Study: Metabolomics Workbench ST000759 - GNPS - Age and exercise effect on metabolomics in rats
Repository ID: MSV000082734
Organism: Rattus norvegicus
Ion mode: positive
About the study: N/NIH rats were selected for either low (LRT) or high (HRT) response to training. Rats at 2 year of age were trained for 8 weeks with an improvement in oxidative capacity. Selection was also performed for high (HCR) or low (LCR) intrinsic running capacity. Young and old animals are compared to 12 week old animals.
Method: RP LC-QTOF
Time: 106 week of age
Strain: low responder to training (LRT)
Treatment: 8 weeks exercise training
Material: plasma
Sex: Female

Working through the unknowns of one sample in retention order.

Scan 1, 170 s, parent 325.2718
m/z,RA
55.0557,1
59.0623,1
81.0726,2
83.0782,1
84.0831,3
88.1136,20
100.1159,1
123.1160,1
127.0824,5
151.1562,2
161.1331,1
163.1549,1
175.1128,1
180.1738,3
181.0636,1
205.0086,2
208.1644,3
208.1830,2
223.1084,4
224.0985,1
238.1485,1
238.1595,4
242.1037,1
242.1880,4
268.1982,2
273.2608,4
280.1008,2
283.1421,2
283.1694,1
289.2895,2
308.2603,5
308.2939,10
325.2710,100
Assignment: Low-mass fragments fit 163.1549 C6H19N4O+.

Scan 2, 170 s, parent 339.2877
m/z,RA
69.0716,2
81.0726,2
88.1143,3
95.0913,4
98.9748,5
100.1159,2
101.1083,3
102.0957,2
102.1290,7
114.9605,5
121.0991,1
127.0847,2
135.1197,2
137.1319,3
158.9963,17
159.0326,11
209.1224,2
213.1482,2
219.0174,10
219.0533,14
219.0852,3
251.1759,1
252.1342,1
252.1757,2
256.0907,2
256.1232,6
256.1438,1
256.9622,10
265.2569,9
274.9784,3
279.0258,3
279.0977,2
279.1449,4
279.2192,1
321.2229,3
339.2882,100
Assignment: Ion formula probably C21H39O3+. This scan alone may not settle the call.

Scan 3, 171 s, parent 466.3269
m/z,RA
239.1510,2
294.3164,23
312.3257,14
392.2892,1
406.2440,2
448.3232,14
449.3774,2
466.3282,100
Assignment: Probably LPE O-18:1, C23H48NO6P, as [M+H]+. This scan alone may not settle the call.

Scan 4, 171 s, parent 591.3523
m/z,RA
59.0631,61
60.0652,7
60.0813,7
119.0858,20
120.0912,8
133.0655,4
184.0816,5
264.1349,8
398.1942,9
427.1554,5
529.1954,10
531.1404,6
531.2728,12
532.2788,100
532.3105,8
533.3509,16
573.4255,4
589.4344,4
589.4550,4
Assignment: Mass differences fit C3H9N to 532.2788. Low-mass fragments fit 119.0858 C9H11+, 60.0813 C3H10N+.

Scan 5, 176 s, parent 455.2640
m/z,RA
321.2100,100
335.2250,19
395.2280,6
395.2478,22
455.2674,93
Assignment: Formula candidates: C25H35N4O4+ (score 0.08, explains 74%).

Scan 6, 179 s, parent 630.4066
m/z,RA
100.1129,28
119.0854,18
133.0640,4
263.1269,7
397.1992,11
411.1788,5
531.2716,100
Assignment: Low-mass fragments fit 119.0854 C9H11+, 100.1129 C6H14N+.

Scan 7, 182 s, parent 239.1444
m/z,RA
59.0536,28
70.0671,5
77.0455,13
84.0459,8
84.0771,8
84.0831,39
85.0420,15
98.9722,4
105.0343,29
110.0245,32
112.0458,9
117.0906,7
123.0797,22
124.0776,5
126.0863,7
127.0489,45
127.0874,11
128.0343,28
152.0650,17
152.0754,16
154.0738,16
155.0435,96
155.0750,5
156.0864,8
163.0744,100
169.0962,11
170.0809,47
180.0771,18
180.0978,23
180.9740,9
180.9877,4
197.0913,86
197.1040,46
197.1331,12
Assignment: Not annotated.

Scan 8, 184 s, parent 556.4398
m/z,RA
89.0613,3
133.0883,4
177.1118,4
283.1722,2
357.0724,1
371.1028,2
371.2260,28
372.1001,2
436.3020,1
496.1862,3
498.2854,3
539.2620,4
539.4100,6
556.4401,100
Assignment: C28H62NO9+; most likely C28H58O9 as [M+NH4]+. No structure assigned. This scan alone may not settle the call.
Ranked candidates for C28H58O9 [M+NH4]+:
- Octaethylene glycol monododecyl ether, CCCCCCCCCCCCOCCOCCOCCOCCOCCOCCOCCOCCO: 38%
- CCCCCCOCCOCCOCCOCCOCCOCCOCCOCCOCCCCCC: 5%
- other: 57%

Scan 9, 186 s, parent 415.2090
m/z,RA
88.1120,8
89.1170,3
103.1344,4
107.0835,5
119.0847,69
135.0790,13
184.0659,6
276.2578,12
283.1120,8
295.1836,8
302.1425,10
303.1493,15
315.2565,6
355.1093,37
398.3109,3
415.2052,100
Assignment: Ion formula probably C22H32NaO6+.

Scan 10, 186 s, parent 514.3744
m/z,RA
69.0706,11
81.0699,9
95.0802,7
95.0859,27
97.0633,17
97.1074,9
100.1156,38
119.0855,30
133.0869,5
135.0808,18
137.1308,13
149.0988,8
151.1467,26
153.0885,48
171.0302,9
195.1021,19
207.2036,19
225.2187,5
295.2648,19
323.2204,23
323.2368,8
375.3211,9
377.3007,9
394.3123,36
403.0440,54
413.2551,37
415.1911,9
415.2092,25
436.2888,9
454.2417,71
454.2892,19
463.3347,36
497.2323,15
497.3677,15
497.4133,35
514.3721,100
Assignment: Low-mass fragments fit 135.0808 C9H11O+, 133.0869 C6H13O3+, 119.0855 C9H11+, 95.0859 C7H11+, 81.0699 C6H9+, 69.0706 C5H9+.

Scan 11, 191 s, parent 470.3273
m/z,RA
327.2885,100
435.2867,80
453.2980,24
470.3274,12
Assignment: Formula candidates: C29H44NO4+ (score 0.54, explains 82%).

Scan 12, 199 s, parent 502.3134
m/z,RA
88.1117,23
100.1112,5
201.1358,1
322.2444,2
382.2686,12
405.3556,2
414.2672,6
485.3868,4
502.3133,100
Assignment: Low-mass fragments fit 100.1112 C6H14N+, 88.1117 C5H14N+.

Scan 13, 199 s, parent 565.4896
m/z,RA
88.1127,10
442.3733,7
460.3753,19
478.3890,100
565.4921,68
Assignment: Low-mass fragments fit 88.1127 C5H14N+. Formula candidates: C34H65N2O4+ (score 0.08, explains 57%).

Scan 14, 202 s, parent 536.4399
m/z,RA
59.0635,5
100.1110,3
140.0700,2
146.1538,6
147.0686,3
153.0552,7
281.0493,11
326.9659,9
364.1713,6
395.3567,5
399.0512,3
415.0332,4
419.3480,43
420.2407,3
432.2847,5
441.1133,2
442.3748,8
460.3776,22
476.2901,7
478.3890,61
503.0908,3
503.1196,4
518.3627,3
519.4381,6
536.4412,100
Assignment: Low-mass fragments fit 153.0552 C8H9O3+, 146.1538 C8H20NO+.

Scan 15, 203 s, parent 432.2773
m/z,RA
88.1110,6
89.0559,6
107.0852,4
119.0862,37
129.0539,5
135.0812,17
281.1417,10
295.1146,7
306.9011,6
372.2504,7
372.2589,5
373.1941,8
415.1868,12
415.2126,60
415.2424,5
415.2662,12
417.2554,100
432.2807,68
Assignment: Low-mass fragments fit 135.0812 C9H11O+, 119.0862 C9H11+.

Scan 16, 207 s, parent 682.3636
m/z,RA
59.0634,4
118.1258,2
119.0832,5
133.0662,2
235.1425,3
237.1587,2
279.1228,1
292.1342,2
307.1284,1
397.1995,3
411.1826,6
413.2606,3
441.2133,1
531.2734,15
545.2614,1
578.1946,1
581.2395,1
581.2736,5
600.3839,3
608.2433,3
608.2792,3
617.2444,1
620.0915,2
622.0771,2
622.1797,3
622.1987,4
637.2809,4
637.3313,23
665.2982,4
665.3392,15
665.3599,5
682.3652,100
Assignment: Mass differences fit NH3 to 665.3392.
